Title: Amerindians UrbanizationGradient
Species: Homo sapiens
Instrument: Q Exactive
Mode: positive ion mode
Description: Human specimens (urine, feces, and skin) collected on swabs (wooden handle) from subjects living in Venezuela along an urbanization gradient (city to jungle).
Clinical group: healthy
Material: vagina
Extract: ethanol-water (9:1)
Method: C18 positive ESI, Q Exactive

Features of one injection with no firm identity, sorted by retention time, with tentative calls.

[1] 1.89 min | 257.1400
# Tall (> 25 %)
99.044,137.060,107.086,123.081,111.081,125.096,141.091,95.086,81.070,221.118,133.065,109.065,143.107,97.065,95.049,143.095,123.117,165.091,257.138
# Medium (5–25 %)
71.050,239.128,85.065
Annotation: Ion formula probably C13H21O5+.
Annotated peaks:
- 257.138: precursor
- 239.128: C13H19O4+ (H2O lost)
- 221.118: C13H17O3+ (2 H2O lost)
- 165.091: C10H13O2+ (C3H8O3 lost)
- 143.107: C8H15O2+
- 141.091: C8H13O2+
- 137.060: C8H9O2+
- 133.065: C9H9O+
- 123.117: C9H15+
- 111.081: C7H11O+
- 109.065: C7H9O+
- 107.086: C8H11+
- 99.044: C5H7O2+
- 97.065: C6H9O+
- 95.086: C7H11+
- 95.049: C6H7O+
- 85.065: C5H9O+
- 81.070: C6H9+
- 71.050: C4H7O+

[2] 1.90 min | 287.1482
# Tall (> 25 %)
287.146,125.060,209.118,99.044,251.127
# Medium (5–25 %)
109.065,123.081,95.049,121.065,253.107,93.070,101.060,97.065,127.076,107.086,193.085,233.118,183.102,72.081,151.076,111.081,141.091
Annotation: Precursor loses 2 H2O to 251.127, C6H10O4 to 141.091, C6H12O6 to 107.086. Small ions: 141.091 C8H13O2+, 127.076 C7H11O2+, 125.060 C7H9O2+, 121.065 C8H9O+, 111.081 C7H11O+, 109.065 C7H9O+, 107.086 C8H11+, 101.060 C5H9O2+, 99.044 C5H7O2+, 97.065 C6H9O+, 95.049 C6H7O+, 93.070 C7H9+, 72.081 C4H10N+. No formula scored well. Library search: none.

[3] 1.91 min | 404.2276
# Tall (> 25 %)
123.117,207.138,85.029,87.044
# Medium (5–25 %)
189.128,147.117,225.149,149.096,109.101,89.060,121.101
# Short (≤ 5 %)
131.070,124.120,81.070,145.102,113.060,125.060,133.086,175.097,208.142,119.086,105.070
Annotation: Tentatively CC(=O)C=C(O)C1=C(C)CC(OC2OC(CO)C(O)C(O)C2O)CC1(C)C or a related isomer (C19H30O8, [M+NH4]+).
Ranked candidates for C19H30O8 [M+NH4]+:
- 0.30 CC(=O)C=C(O)C1=C(C)CC(OC2OC(CO)C(O)C(O)C2O)CC1(C)C
- 0.05 CC(=O)C=CC12OC1(C)CC(OC1OC(CO)C(O)C(O)C1O)CC2(C)C
- 0.04 Citroside A, CC(=O)C=C=C1C(C)(C)CC(O)CC1(C)OC1OC(CO)C(O)C(O)C1O
- 0.61 something else
Annotated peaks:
- 225.149: C13H21O3+
- 207.138: C13H19O2+
- 189.128: C13H17O+
- 149.096: C10H13O+
- 147.117: C11H15+
- 131.070: C6H11O3+
- 123.117: C9H15+
- 109.101: C8H13+
- 89.060: C4H9O2+
- 87.044: C4H7O2+
- 85.029: C4H5O2+

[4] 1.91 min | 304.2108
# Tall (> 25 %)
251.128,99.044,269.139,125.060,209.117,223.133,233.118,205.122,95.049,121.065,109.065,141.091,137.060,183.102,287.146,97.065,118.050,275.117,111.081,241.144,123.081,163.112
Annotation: Ion formula probably C15H30NO5+. This scan alone may not settle the call.
Annotated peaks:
- 241.144: C13H21O4+ (C2H9NO lost)
- 223.133: C13H19O3+ (C2H11NO2 lost)
- 209.117: C12H17O3+ (C3H13NO2 lost)
- 205.122: C13H17O2+ (C2H13NO3 lost)
- 163.112: C11H15O+
- 141.091: C8H13O2+
- 137.060: C8H9O2+
- 125.060: C7H9O2+
- 121.065: C8H9O+
- 118.050: C4H8NO3+
- 111.081: C7H11O+
- 109.065: C7H9O+
- 99.044: C5H7O2+
- 97.065: C6H9O+
- 95.049: C6H7O+

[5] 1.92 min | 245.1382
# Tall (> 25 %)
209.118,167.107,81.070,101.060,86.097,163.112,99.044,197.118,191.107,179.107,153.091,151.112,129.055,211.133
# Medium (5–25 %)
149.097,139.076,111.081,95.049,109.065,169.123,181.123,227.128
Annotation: Precursor loses H2O to 227.128, 2 H2O to 209.118, 3 H2O to 191.107, CH2O2 + H2O to 181.123. Small ions: 169.123 C10H17O2+, 151.112 C10H15O+, 129.055 C6H9O3+, 111.081 C7H11O+, 109.065 C7H9O+, 101.060 C5H9O2+, 99.044 C5H7O2+, 95.049 C6H7O+, 86.097 C5H12N+, 81.070 C6H9+. Commonly read as 86.097 (leucine or isoleucine immonium), though other structures fit. No formula scored well. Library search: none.

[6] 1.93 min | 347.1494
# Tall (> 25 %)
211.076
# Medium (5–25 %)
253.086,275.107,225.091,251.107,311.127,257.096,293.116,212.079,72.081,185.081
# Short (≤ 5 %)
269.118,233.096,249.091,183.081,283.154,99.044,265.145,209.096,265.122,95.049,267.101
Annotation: Tentatively Oc1ccc2cc1-c1cc(ccc1O)CC(O)C(O)CC(O)C(O)C2 or a related isomer (C19H22O6, [M+H]+).
Ranked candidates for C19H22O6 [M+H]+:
- 0.35 Oc1ccc2cc1-c1cc(ccc1O)CC(O)C(O)CC(O)C(O)C2
- 0.11 Oc1ccc2cc1-c1cc(ccc1O)CC(O)C(O)C(O)CC(O)C2
- 0.54 something else
Annotated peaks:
- 311.127: C19H19O4+ (2 H2O lost)
- 275.107: C19H15O2+ (H8O4 lost)
- 269.118: C17H17O3+ (C2H6O3 lost)
- 257.096: C19H13O+ (H10O5 lost)
- 253.086: C16H13O3+ (C3H10O3 lost)
- 251.107: C17H15O2+ (C2H8O4 lost)
- 225.091: C15H13O2+
- 211.076: C14H11O2+
- 185.081: C9H13O4+

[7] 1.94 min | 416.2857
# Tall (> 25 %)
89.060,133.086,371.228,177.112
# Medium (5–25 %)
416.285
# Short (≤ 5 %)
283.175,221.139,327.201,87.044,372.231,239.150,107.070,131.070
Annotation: C18H42NO9+; most likely C18H38O9 as [M+NH4]+. No structure assigned.
Ranked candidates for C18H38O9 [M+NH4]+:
- 0.41 3,6,9,12,15,18,21,24-octaoxahexacosan-1-ol, CCOCCOCCOCCOCCOCCOCCOCCOCCO
- 0.59 something else
Annotated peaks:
- 416.285: precursor
- 371.228: C16H35O9+ (C2H7N lost)
- 327.201: C14H31O8+ (C4H11NO lost)
- 283.175: C12H27O7+
- 221.139: C10H21O5+
- 177.112: C8H17O4+
- 133.086: C6H13O3+
- 89.060: C4H9O2+
- 87.044: C4H7O2+

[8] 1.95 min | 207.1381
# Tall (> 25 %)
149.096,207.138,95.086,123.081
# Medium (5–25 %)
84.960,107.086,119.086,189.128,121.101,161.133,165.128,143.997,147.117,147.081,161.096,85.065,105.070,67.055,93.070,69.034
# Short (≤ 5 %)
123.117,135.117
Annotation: C13H19O2+; most likely C13H18O2 as [M+H]+. No structure assigned.
Ranked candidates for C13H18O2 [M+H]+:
- 0.07 3,5,5-trimethyl-4-[(E)-3-oxobut-1-enyl]cyclohex-3-en-1-one, CC(=O)C=CC1=C(C)CC(=O)CC1(C)C
- 0.03 4-Oxo-b-ionone, CC(=O)C=CC1=C(C)C(=O)CCC1(C)C
- 0.90 something else
Annotated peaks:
- 207.138: precursor
- 189.128: C13H17O+ (H2O lost)
- 165.128: C11H17O+ (C2H2O lost)
- 161.133: C12H17+ (CH2O2 lost)
- 161.096: C11H13O+ (C2H6O lost)
- 149.096: C10H13O+ (C3H6O lost)
- 147.117: C11H15+ (C2H4O2 lost)
- 147.081: C10H11O+ (C3H8O lost)
- 135.117: C10H15+ (C3H4O2 lost)
- 123.117: C9H15+ (C4H4O2 lost)
- 119.086: C9H11+ (C4H8O2 lost)
- 107.086: C8H11+
- 105.070: C8H9+
- 95.086: C7H11+
- 93.070: C7H9+
- 85.065: C5H9O+
- 69.034: C4H5O+
- 67.055: C5H7+

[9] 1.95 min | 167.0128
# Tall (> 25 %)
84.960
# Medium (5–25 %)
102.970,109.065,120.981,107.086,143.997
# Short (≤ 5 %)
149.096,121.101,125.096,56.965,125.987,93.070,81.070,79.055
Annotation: Reads as inorganic or metal-containing ion.

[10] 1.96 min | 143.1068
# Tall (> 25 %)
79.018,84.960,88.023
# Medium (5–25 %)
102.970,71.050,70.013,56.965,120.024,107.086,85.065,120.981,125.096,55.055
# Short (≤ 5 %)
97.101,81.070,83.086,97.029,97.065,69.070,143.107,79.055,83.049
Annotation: C8H15O2+; most likely C8H14O2 as [M+H]+. No structure assigned. Some main peaks are unassigned, so the spectrum may be mixed.

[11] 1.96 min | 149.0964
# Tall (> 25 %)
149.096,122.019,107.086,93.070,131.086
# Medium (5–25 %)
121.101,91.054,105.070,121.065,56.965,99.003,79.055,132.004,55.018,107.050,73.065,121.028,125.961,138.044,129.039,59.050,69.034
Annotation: Ion formula C10H13O+; adduct and structure open.
Annotated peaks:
- 149.096: precursor
- 131.086: C10H11+ (H2O lost)
- 121.065: C8H9O+ (C2H4 lost)
- 107.086: C8H11+ (C2H2O lost)
- 107.050: C7H7O+ (C3H6 lost)
- 105.070: C8H9+ (C2H4O lost)
- 93.070: C7H9+ (C3H4O lost)
- 91.054: C7H7+ (C3H6O lost)
- 79.055: C6H7+ (C4H6O lost)
- 73.065: C4H9O+ (C6H4 lost)
- 69.034: C4H5O+ (C6H8 lost)
- 59.050: C3H7O+ (C7H6 lost)
- 55.018: C3H3O+ (C7H10 lost)

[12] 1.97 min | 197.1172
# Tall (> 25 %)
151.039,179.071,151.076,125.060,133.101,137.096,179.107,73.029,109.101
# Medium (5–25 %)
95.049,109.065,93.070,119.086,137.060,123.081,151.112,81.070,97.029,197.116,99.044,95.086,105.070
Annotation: Ion formula C11H17O3+; adduct and structure open.
Annotated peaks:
- 197.116: precursor
- 179.107: C11H15O2+ (H2O lost)
- 151.112: C10H15O+ (CH2O2 lost)
- 151.076: C9H11O2+ (C2H6O lost)
- 137.096: C9H13O+ (C2H4O2 lost)
- 137.060: C8H9O2+ (C3H8O lost)
- 133.101: C10H13+ (CH2O2 + H2O lost)
- 125.060: C7H9O2+ (C4H8O lost)
- 119.086: C9H11+ (C2H6O3 lost)
- 109.101: C8H13+ (C3H4O3 lost)
- 109.065: C7H9O+ (C4H8O2 lost)
- 105.070: C8H9+ (C3H8O3 lost)
- 99.044: C5H7O2+ (C6H10O lost)
- 97.029: C5H5O2+
- 95.086: C7H11+
- 95.049: C6H7O+
- 93.070: C7H9+
- 81.070: C6H9+
- 73.029: C3H5O2+

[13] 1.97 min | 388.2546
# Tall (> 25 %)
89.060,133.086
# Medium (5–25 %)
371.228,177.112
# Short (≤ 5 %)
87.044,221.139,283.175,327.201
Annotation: Likely Octaethylene glycol, OCCOCCOCCOCCOCCOCCOCCOCCO (C16H34O9, [M+NH4]+). Class: Organooxygen compounds.
Ranked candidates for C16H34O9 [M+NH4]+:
- 0.75 Octaethylene glycol, OCCOCCOCCOCCOCCOCCOCCOCCO
- 0.25 something else
Annotated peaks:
- 371.228: C16H35O9+ (NH3 lost)
- 177.112: C8H17O4+ (piece *CCOCCOCCOCCO)
- 133.086: C6H13O3+ (piece *CCOCCOCCO)
- 89.060: C4H9O2+ (piece *CCOCCO)

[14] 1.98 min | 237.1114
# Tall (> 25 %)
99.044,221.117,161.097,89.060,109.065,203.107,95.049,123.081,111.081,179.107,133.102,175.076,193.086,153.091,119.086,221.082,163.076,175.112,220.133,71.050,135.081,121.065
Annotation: Ion formula probably C13H17O4+. This scan alone may not settle the call.
Annotated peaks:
- 221.082: C12H13O4+ (CH4 lost)
- 193.086: C11H13O3+ (C2H4O lost)
- 179.107: C11H15O2+ (C2H2O2 lost)
- 175.112: C12H15O+ (CH2O3 lost)
- 175.076: C11H11O2+ (C2H6O2 lost)
- 163.076: C10H11O2+ (C3H6O2 lost)
- 161.097: C11H13O+ (C2H4O3 lost)
- 153.091: C9H13O2+ (C4H4O2 lost)
- 135.081: C9H11O+
- 133.102: C10H13+
- 121.065: C8H9O+
- 119.086: C9H11+
- 111.081: C7H11O+
- 109.065: C7H9O+
- 99.044: C5H7O2+
- 95.049: C6H7O+
- 89.060: C4H9O2+
- 71.050: C4H7O+

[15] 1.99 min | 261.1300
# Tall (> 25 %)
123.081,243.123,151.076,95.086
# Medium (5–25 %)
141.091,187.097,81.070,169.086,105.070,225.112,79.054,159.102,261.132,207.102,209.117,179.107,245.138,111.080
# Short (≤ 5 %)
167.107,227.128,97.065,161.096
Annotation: Small ions: 105.070 C8H9+, 95.086 C7H11+, 81.070 C6H9+, 79.054 C6H7+. No formula scored well. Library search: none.
